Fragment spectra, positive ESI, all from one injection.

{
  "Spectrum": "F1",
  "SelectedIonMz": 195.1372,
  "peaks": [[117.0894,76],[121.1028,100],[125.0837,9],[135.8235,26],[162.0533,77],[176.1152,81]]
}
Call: Tentative composition C12H19O2+. Another ion of the same compound would help confirm this. It comes off at 327 s.

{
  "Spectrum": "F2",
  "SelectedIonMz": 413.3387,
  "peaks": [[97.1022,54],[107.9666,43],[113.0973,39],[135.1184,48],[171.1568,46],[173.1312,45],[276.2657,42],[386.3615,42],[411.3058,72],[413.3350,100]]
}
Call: Fragments with one fitting formula: 113.0973 C7H13O+, 97.1022 C7H13+. It comes off at 496 s.

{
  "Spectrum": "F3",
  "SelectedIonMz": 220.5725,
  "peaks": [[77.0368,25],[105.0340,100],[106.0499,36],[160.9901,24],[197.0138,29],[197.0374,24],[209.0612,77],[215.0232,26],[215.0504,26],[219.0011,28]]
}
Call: Unassigned. It comes off at 379 s.

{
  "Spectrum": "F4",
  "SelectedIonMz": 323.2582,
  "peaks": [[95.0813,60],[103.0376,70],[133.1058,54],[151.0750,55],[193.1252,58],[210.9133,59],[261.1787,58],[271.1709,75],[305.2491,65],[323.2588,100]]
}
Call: Tentative composition C20H35O3+. Some main peaks are unassigned, so the spectrum may be mixed. It comes off at 347 s.

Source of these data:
Organism or sample type: Homo sapiens
MS platform: maXis
Method: C18 positive ESI, maXis Q-TOF
Clinical group: healthy
Material: skin swab, Foot
Treatment: personal products resumed
Time: week 8
Study: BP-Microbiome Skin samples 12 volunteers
